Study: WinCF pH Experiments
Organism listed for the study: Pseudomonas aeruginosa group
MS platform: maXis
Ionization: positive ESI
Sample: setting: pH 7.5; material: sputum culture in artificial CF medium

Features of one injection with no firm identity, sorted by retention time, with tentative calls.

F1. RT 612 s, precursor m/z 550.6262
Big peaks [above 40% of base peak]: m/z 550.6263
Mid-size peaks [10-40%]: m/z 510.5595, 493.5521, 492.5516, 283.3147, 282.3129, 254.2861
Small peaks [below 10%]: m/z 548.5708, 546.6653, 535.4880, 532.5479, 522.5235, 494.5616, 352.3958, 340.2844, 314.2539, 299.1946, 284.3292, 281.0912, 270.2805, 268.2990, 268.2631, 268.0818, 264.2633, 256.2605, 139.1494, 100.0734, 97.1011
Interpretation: Tentative composition C38H80N+. This scan alone may not settle the call.

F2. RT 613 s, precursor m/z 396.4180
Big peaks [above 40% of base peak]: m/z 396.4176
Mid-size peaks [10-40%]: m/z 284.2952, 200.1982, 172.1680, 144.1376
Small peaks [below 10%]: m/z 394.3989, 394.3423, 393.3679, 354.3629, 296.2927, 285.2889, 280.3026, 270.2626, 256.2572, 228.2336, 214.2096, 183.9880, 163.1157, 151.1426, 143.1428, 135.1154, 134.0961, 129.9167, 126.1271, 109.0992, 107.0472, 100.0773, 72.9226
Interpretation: Tentative composition C26H54NO+. This scan alone may not settle the call.

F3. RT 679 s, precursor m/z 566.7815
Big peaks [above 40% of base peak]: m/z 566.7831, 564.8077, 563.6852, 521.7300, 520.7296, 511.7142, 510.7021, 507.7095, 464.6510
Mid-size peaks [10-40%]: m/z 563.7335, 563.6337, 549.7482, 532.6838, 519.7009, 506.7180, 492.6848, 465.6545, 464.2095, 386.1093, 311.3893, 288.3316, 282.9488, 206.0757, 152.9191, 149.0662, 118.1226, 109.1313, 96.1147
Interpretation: Mass differences fit C3H9N to 507.7095. Low-mass fragments fit 118.1226 C6H16NO+.

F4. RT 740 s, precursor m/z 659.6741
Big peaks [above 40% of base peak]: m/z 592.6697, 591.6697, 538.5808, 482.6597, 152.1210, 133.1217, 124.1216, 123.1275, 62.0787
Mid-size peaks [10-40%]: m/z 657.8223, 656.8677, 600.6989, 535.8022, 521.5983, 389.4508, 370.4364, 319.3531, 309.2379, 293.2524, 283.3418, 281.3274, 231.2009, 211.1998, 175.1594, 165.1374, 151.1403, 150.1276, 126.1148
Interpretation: Low-mass fragments fit 150.1276 C10H16N+, 133.1217 C7H17O2+.

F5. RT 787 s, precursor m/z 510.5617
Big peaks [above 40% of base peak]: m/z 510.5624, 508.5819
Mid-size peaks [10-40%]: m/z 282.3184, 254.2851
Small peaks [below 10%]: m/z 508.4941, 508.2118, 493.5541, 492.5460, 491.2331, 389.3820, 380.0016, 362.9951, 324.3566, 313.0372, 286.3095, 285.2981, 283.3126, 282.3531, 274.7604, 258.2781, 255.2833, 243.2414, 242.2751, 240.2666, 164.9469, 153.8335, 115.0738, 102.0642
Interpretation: Tentative composition C34H72NO+.

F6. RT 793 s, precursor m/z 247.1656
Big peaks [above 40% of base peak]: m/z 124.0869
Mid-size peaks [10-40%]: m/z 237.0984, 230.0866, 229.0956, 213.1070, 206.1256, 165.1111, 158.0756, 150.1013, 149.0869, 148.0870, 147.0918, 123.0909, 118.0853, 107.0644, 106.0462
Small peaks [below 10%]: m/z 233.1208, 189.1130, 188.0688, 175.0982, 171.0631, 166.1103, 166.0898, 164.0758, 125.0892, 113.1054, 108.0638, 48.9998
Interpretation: Tentative composition C12H19N6+. This scan alone may not settle the call. (p = 0.83).
Peak formulas, by exact mass: 123.0909 C7H11N2+ (C5H8N4 lost); 124.0869 C6H10N3+ (C6H9N3 lost); 147.0918 C9H11N2+ (C3H8N4 lost); 148.0870 C8H10N3+ (C4H9N3 lost); 175.0982 C9H11N4+ (C3H8N2 lost); 189.1130 C10H13N4+ (C2H6N2 lost)
